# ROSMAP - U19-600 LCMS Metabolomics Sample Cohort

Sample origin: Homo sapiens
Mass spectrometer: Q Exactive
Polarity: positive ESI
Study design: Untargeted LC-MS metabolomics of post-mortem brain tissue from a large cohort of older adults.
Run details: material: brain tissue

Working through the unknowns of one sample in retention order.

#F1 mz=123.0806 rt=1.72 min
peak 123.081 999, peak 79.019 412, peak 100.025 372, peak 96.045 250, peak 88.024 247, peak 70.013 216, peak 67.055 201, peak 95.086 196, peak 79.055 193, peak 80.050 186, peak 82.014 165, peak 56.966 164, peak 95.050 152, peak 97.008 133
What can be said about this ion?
C8H11O+; most likely C8H10O as [M+H]+. No structure assigned.

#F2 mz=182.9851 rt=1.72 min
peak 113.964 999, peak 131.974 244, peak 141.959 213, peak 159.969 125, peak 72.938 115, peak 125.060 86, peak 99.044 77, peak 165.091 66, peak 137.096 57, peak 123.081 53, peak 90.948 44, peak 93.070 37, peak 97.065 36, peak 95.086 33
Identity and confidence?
Reads as inorganic or metal-containing ion. Confidence 0.80.

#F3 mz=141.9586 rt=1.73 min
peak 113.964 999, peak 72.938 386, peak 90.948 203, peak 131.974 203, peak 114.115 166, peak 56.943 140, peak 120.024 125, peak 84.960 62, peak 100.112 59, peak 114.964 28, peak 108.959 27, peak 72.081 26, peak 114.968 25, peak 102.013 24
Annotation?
Reads as inorganic or metal-containing ion. Confidence 0.80.

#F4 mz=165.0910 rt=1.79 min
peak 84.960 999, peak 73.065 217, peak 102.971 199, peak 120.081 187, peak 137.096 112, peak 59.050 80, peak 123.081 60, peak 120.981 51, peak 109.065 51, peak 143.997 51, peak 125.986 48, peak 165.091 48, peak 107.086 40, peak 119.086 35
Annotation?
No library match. Formula: undetermined. Precursor loses CO to 137.096. Low-mass fragments fit 137.096 C9H13O+, 123.081 C8H11O+, 120.081 C8H10N+, 109.065 C7H9O+. Commonly read as 120.081 (phenylalanine immonium), though other structures fit.

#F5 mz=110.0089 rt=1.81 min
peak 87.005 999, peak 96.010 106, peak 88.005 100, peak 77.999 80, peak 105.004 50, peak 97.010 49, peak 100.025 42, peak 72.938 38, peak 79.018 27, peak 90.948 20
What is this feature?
Likely magnesium adduct ion: MgC3H4NO2+. Confidence 0.94.

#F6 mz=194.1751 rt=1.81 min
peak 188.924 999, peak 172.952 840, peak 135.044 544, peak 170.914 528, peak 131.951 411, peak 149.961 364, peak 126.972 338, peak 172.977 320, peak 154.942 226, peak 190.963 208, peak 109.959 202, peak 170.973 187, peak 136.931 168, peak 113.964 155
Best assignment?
Reads as inorganic or metal-containing ion. Confidence 0.80.

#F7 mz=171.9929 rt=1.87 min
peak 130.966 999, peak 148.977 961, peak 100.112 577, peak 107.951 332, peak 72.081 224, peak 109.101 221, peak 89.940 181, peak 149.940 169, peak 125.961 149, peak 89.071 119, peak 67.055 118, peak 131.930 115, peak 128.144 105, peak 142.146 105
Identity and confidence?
Reads as inorganic or metal-containing ion. Confidence 0.80.

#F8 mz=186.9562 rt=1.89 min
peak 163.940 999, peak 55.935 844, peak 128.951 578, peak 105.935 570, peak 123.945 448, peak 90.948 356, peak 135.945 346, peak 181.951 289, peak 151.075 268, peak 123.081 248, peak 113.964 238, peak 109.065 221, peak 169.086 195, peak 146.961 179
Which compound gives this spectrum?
Reads as inorganic or metal-containing ion. Confidence 0.80.

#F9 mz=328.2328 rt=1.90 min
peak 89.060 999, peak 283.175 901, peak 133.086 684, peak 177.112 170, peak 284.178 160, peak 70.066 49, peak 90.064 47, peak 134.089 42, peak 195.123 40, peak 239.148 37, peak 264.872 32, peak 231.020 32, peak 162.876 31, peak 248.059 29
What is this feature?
[M+NH4]+ of C14H30O7; best candidate, uncertain: CCOCCOCCOCCOCCOCCOCCO. Likely class: Organooxygen compounds. Confidence 0.62.
Ranked candidates for C14H30O7 [M+NH4]+: CCOCCOCCOCCOCCOCCOCCO 0.62; other 0.38
Peak formulas, by exact mass: 89.060 = C4H9O2+; 133.086 = C6H13O3+ loss of C8H21NO4; 177.112 = C8H17O4+ loss of C6H17NO3; 283.175 = C12H27O7+ loss of C2H7N

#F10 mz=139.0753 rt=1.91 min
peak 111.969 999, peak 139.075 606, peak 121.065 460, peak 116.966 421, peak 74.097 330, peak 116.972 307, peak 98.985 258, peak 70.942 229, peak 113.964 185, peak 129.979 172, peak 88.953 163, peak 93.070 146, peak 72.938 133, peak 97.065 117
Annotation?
Tentative composition C8H11O2+. This scan alone may not settle the call. Much of the strong signal is not assigned to this ion.

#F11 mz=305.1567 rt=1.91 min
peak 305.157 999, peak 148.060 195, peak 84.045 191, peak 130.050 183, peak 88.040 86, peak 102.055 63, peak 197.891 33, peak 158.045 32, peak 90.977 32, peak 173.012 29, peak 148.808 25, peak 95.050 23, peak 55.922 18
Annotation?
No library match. Formula: undetermined. Low-mass fragments fit 130.050 C5H8NO3+, 102.055 C4H8NO2+, 95.050 C6H7O+, 88.040 C3H6NO2+, 84.045 C4H6NO+. Commonly read as 84.045 (glutamate or glutamine fragment), though other structures fit.

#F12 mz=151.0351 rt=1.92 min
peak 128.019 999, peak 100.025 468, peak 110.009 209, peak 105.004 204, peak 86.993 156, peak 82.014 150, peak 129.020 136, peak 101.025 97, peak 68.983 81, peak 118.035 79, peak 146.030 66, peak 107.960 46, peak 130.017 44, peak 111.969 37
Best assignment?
Likely magnesium adduct ion: MgC5H7N2O2+. Confidence 0.79.

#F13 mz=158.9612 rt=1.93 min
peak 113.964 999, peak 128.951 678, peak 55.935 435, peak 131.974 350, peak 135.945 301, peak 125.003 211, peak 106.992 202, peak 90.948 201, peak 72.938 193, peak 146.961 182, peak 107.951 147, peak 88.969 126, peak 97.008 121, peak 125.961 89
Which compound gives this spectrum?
Reads as inorganic or metal-containing ion. Confidence 0.80.

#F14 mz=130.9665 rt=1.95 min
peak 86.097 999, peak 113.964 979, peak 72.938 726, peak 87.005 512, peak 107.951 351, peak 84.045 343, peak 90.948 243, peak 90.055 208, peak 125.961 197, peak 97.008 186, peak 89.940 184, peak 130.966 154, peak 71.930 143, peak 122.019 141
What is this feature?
Likely iron adduct ion: FeC2H5NO2+. Confidence 0.97.

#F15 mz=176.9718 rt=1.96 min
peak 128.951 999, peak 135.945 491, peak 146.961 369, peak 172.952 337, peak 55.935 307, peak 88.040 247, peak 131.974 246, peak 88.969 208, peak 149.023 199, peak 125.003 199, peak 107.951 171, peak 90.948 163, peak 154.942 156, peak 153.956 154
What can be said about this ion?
Reads as inorganic or metal-containing ion. Confidence 0.80.

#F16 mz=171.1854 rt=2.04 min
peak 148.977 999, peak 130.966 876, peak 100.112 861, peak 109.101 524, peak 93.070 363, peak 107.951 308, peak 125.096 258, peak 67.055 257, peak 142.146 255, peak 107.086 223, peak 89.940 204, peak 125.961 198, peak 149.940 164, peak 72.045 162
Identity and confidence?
Composition C10H23N2+; not identified further. This scan alone may not settle the call. Much of the strong signal is not assigned to this ion.

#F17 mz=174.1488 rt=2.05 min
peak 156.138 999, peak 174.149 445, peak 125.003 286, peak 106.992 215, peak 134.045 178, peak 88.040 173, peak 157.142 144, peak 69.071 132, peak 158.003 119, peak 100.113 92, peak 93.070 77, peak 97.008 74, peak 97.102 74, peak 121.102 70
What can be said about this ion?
C9H20NO2+; most likely C9H19NO2 as [M+H]+. No structure assigned. Confidence 0.88.
Ranked candidates for C9H19NO2 [M+H]+: 9-aminononanoic acid, NCCCCCCCCC(=O)O 0.18; other 0.82
Peak formulas, by exact mass: 69.071 = C5H9+ loss of C4H11NO2; 88.040 = C3H6NO2+ loss of C6H14; 93.070 = C7H9+ loss of C2H11NO2; 97.102 = C7H13+ loss of C2H7NO2; 100.113 = C6H14N+ loss of C3H6O2; 121.102 = C9H13+ loss of 2 H2O + NH3; 156.138 = C9H18NO+ loss of H2O; 174.149 = precursor

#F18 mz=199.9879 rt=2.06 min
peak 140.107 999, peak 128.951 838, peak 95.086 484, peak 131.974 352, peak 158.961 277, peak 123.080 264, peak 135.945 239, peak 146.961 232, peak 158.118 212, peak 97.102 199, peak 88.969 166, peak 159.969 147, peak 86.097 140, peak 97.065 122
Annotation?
Likely iron adduct ion: FeC5H8N2O3+. Confidence 0.96.

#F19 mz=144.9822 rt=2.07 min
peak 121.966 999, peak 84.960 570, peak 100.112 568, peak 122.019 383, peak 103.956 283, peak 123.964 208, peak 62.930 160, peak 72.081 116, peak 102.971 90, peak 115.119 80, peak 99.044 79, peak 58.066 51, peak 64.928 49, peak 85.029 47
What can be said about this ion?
Reads as inorganic or metal-containing ion. Confidence 0.80.

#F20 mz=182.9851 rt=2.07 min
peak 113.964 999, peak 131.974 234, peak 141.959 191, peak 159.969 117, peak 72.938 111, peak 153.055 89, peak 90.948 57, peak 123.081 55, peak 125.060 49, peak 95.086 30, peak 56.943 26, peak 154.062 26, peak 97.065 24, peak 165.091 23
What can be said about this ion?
Reads as inorganic or metal-containing ion. Confidence 0.80.

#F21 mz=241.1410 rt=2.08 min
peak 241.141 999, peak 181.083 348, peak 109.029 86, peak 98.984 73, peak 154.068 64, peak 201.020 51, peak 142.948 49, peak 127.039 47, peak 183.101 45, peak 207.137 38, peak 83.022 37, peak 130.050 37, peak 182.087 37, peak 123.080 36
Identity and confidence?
Tentative composition C11H22NaO4+. This scan alone may not settle the call.

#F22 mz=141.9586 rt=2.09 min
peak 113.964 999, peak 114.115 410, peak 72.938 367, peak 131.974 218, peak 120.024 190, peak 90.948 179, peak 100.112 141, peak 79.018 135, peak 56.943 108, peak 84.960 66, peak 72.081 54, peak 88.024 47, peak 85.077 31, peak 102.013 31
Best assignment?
Reads as inorganic or metal-containing ion. Confidence 0.80.

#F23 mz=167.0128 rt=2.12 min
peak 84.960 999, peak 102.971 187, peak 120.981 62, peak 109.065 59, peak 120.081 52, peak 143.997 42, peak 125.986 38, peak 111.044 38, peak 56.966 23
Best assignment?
Reads as inorganic or metal-containing ion. Confidence 0.80.

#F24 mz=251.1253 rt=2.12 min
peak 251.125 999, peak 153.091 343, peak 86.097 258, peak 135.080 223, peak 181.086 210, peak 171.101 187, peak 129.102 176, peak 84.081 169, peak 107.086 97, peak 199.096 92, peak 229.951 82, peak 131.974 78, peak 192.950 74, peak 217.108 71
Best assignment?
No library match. Formula: undetermined. Low-mass fragments fit 171.101 C9H15O3+, 129.102 C6H13N2O+, 107.086 C8H11+, 86.097 C5H12N+, 84.081 C5H10N+. Commonly read as 86.097 (leucine or isoleucine immonium), 84.081 (lysine or pipecolate immonium), though other structures fit.

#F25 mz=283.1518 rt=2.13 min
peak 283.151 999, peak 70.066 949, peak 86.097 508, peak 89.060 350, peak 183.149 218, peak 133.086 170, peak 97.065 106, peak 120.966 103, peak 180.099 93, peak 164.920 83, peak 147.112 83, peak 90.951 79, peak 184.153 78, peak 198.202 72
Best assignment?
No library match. Formula: undetermined. Low-mass fragments fit 133.086 C6H13O3+, 97.065 C6H9O+, 89.060 C4H9O2+, 86.097 C5H12N+. Commonly read as 133.086 (polyethylene glycol unit), 89.060 (polyethylene glycol unit), 86.097 (leucine or isoleucine immonium), though other structures fit.

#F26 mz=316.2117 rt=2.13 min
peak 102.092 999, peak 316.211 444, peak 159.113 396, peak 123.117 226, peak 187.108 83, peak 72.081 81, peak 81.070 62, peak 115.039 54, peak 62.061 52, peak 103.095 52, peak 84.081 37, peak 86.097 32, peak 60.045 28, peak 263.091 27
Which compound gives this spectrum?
Tentative composition C16H30NO5+. This scan alone may not settle the call. Confidence 0.75.
Peak formulas, by exact mass: 62.061 = C2H8NO+; 72.081 = C4H10N+; 81.070 = C6H9+; 102.092 = C5H12NO+; 115.039 = C5H7O3+; 123.117 = C9H15+ loss of C7H15NO5; 316.211 = precursor

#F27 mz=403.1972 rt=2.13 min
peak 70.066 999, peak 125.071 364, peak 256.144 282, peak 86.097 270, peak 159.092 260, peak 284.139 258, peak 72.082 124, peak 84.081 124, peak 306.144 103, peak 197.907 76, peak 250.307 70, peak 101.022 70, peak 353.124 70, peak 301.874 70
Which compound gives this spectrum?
[M+H]+ of C20H26N4O5; probably CC(O)C(NC(=O)C(Cc1c[nH]c2ccccc12)NC(=O)C1CCCN1)C(=O)O or a near isomer. Likely class: Carboxylic acids and derivatives. Confidence 0.73.
Ranked candidates for C20H26N4O5 [M+H]+: CC(O)C(NC(=O)C(Cc1c[nH]c2ccccc12)NC(=O)C1CCCN1)C(=O)O 0.73; other 0.27
Peak formulas, by exact mass: 70.066 = C4H8N+; 72.082 = C4H10N+; 84.081 = C5H10N+; 86.097 = C5H12N+; 125.071 = C6H9N2O+; 159.092 = C10H11N2+; 256.144 = C15H18N3O+ loss of C5H9NO4; 284.139 = C16H18N3O2+ loss of C4H9NO3

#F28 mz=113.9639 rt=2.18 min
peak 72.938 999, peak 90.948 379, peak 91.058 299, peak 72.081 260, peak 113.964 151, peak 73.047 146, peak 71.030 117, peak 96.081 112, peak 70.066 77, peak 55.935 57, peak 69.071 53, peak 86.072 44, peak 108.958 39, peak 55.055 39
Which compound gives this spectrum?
Likely iron adduct ion: FeC2H4NO+. Confidence 0.97.

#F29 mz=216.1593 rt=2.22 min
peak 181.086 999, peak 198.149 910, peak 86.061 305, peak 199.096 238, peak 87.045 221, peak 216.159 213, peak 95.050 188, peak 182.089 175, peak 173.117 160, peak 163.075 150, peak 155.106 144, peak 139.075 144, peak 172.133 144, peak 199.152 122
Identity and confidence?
C11H22NO3+; most likely C11H21NO3 as [M+H]+. No structure assigned. Confidence 0.92.
Peak formulas, by exact mass: 86.061 = C4H8NO+ loss of C7H14O2; 87.045 = C4H7O2+ loss of C7H15NO; 95.050 = C6H7O+ loss of C5H15NO2; 139.075 = C8H11O2+ loss of C3H11NO; 155.106 = C9H15O2+ loss of C2H7NO; 172.133 = C9H18NO2+ loss of C2H4O; 173.117 = C9H17O3+ loss of C2H5N; 198.149 = C11H20NO2+ loss of H2O; 216.159 = precursor
